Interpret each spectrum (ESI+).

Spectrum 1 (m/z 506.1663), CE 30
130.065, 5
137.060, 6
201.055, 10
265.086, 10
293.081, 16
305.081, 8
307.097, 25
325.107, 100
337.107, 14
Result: [M+NH4]+ of C24H24O11, probably COc1cc(C2Oc3c(OC)cc(C=CC(=O)OC(CC(=O)O)C(=O)O)cc3C2CO)ccc1O. Confidence 0.74. RT = 5.3 min.
Possible structures for C24H24O11 [M+NH4]+ (probability): 74% COc1cc(C2Oc3c(OC)cc(C=CC(=O)OC(CC(=O)O)C(=O)O)cc3C2CO)ccc1O | 26% something else

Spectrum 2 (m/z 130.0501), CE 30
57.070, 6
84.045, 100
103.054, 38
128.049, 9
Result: Losses from the precursor: CH2O2 to 84.045. Composition C5H8NO3+; not identified further. Confidence 1.00. The spectrum may be mixed. RT = 5.3 min.
Possible structures (probability): 30% glutamic acid, NC(CCC(=O)O)C(=O)O as [M+H-H2O]+ | 3% Pyroglutamic acid, O=C1CCC(C(=O)O)N1 as [M+H]+ | 67% something else

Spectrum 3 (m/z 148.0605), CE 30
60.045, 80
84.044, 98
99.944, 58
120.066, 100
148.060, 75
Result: Losses from the precursor: CO to 120.066, CH2O2 + H2O to 84.044. C5H10NO4+; most likely C5H9NO4 as [M+H]+. No structure assigned. Confidence 0.80. RT = 5.4 min.
Possible structures for C5H9NO4 [M+H]+ (probability): 27% 3,4,5-trihydroxypiperidin-2-one, O=C1NCC(O)C(O)C1O | 6% N-acetylserine, CC(=O)NC(CO)C(=O)O | 67% something else

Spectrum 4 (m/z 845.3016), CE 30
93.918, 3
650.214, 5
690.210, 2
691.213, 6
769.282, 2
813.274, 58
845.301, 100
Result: Losses from the precursor: CH4O to 813.274. C41H50KN4O13+; most likely C41H50N4O13 as [M+K]+. No structure assigned. Class: Tetrapyrroles and derivatives. Another ion of the same compound would help confirm this. Confidence 0.87. RT = 5.4 min

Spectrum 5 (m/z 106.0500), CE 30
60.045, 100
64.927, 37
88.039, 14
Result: Losses from the precursor: H2O to 88.039, CH2O2 to 60.045. C3H8NO3+; most likely C3H7NO3 as [M+H]+. No structure assigned. Class: Carboxylic acids and derivatives. Confidence 0.99. RT = 5.4 min.
Possible structures for C3H7NO3 [M+H]+ (probability): 41% SERINE, NC(CO)C(=O)O | 59% something else

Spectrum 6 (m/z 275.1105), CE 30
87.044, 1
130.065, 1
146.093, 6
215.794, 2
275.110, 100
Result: Composition C10H20NaO7+; not identified further. Another ion of the same compound would help confirm this. RT = 5.5 min

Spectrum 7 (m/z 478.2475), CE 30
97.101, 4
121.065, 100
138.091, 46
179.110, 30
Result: Small ions: 138.091 C8H12NO+, 121.065 C8H9O+. Ranked ion formulas (unconfirmed): C22H40NO8S+, score 0.65. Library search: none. The spectrum may be mixed. RT = 5.5 min

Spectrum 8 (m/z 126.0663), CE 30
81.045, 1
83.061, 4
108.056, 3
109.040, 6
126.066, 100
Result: Losses from the precursor: NH3 to 109.040, H2O to 108.056, HNCO to 83.061. Tentatively 5-methylcytosine, Cc1cnc(=O)[nH]c1N (C5H7N3O, [M+H]+). Confidence 0.52. RT = 5.5 min.
Possible structures for C5H7N3O [M+H]+ (probability): 52% 5-methylcytosine, Cc1cnc(=O)[nH]c1N | 4% 1-Methylcytosine, Cn1ccc(N)nc1=O | 44% something else

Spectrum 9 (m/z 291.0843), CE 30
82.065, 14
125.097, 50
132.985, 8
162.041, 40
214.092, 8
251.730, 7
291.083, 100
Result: Composition C10H20KO7+; not identified further. Another ion of the same compound would help confirm this. RT = 5.5 min

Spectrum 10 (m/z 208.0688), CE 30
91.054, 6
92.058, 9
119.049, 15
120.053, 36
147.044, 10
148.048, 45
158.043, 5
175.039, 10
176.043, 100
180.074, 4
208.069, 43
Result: Losses from the precursor: CH4O to 176.043, C2H4O2 to 148.048. Composition C11H11O4+; not identified further. What was isolated is the M+1 isotope of that ion. RT = 5.5 min

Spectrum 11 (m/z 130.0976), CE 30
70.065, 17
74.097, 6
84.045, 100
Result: C5H12N3O+; most likely C5H11N3O as [M+H]+. No structure assigned. Confidence 0.75. The spectrum may be mixed. RT = 5.6 min

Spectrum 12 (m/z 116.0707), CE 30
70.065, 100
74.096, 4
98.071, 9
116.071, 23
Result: Losses from the precursor: CH2O2 to 70.065. [M+H]+ of C5H9NO2, probably Proline, O=C(O)C1CCCN1. Confidence 0.71. RT = 5.6 min.
Possible structures for C5H9NO2 [M+H]+ (probability): 71% Proline, O=C(O)C1CCCN1 | 29% something else

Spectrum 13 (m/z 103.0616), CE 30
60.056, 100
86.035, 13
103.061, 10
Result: Losses from the precursor: NH3 to 86.035, HNCO to 60.056. Tentatively Guanylurea, NC(=O)N=C(N)N (C2H6N4O, [M+H]+). Confidence 0.63. RT = 5.7 min.
Possible structures for C2H6N4O [M+H]+ (probability): 63% Guanylurea, NC(=O)N=C(N)N | 37% something else

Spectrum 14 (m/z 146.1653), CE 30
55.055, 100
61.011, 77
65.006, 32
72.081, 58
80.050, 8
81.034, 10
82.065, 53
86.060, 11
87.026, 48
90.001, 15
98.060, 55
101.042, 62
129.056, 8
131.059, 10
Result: Likely spermidine, NCCCCNCCCN or a close isomer (C7H19N3, [M+H]+). The spectrum may be mixed. RT = 5.9 min

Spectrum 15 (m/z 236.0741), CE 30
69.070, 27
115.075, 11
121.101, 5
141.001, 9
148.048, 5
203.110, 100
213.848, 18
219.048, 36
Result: Losses from the precursor: NH3 to 219.048. Tentative composition C12H14NO2S+. A better scan would help confirm this. Some main peaks are unassigned, so the spectrum may be mixed. RT = 5.9 min

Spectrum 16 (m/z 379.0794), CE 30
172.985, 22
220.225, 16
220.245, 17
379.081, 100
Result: Composition C16H20KO8+; not identified further. Another ion of the same compound would help confirm this. The spectrum may be mixed. RT = 6.0 min

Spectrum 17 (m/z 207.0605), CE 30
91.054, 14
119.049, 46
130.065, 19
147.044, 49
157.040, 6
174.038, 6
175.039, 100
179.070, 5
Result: Small ions: 130.065 C9H8N+, 91.054 C7H7+. No formula scored well. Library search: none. The spectrum may be mixed. RT = 6.0 min

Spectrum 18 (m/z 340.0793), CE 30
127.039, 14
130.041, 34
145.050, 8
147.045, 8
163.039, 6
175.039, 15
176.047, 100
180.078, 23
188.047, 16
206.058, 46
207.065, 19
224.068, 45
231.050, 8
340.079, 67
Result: Small ions: 145.050 C6H9O4+, 127.039 C6H7O3+. Ranked ion formulas (unconfirmed): C16H13F3NO4+, score 0.35; C16H15NNaO6+, score 0.08. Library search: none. RT = 6.1 min

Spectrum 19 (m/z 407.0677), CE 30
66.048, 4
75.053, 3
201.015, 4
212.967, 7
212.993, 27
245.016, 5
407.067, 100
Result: Composition C16H20KN2O6S+; not identified further. Another ion of the same compound would help confirm this. RT = 6.1 min

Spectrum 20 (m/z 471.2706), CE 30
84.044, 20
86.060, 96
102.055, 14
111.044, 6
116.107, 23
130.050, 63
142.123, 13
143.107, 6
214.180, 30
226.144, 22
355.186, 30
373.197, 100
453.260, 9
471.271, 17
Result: C23H39N2O8+; most likely C23H38N2O8 as [M+H]+. No structure assigned. Confidence 0.80. RT = 6.1 min

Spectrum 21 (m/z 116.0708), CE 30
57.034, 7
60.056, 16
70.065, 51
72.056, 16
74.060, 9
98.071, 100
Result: Losses from the precursor: CH2O2 to 70.065. Composition C5H10NO2+; not identified further. The spectrum may be mixed. RT = 6.1 min

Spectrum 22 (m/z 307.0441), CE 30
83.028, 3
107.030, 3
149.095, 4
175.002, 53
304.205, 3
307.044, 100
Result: Losses from the precursor: C5H8O4 to 175.002. Tentatively Inosine, O=c1nc[nH]c2c1ncn2C1OC(CO)C(O)C1O or a related isomer (C10H12N4O5, [M+K]+). Confidence 0.52. RT = 6.2 min.
Possible structures for C10H12N4O5 [M+K]+ (probability): 36% Inosine, O=c1nc[nH]c2c1ncn2C1OC(CO)C(O)C1O | 64% something else

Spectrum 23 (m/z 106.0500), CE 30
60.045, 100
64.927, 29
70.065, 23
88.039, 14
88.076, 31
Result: Losses from the precursor: H2O to 88.039, CH2O2 to 60.045. Tentatively SERINE, NC(CO)C(=O)O or a related isomer (C3H7NO3, [M+H]+). Class: Carboxylic acids and derivatives. Confidence 0.66. RT = 6.3 min.
Possible structures for C3H7NO3 [M+H]+ (probability): 42% SERINE, NC(CO)C(=O)O | 58% something else

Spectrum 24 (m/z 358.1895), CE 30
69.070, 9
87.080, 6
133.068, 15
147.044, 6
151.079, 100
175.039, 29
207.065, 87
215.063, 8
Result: Small ions: 87.080 C5H11O+, 69.070 C5H9+. No formula scored well. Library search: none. RT = 6.4 min

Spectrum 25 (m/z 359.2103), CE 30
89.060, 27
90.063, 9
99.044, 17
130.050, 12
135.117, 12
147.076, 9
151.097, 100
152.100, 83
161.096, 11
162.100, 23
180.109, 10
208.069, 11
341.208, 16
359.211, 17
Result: Small ions: 151.097 C6H15O4+, 135.117 C10H15+, 130.050 C5H8NO3+, 99.044 C5H7O2+, 89.060 C4H9O2+. No formula scored well. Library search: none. RT = 6.5 min

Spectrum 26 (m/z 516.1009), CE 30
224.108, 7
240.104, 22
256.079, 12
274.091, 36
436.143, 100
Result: Losses from the precursor: SO3 to 436.143. [M+Na]+ of C16H31NO10S3, probably (Methylsulfinyl)octyl glucosinolate, C[S+]([O-])CCCCCCCCC(=NOS(=O)(=O)O)SC1OC(CO)C(O)C(O)C1O. Class: Organooxygen compounds. Another ion of the same compound would help confirm this. Confidence 0.75. RT = 6.6 min

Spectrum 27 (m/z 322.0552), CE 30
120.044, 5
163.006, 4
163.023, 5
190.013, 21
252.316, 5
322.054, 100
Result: Losses from the precursor: C5H8O4 to 190.013. Small ions: 120.044 C7H6NO+. No formula scored well. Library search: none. RT = 7.1 min

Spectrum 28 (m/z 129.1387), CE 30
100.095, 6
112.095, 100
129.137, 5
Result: Composition C7H17N2+; not identified further. A better scan would help confirm this. Some main peaks are unassigned, so the spectrum may be mixed. The spectrum may be mixed. RT = 7.2 min

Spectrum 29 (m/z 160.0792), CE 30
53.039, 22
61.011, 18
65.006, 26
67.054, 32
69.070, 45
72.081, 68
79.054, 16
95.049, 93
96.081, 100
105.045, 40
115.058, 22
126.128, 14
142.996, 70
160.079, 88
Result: Losses from the precursor: CH3NO to 115.058. Tentatively 6-methylsulfinylhexanenitrile, C[S+]([O-])CCCCCC#N (C7H13NOS, [M+H]+). Confidence 0.51. RT = 7.2 min.
Possible structures for C7H13NOS [M+H]+ (probability): 51% 6-methylsulfinylhexanenitrile, C[S+]([O-])CCCCCC#N | 7% 6-(methylthio)hexanenitrile oxide, CSCCCCCC#[N+][O-] | 42% something else

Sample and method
Organism or sample type: Arabidopsis thaliana
Acquired on: Thermo Q Exactive HF hybrid Orbitrap
Method: HILIC amide, positive mode
Material: plant tissue
Dataset: Arabidopsis Nit1 knockout metabolomics
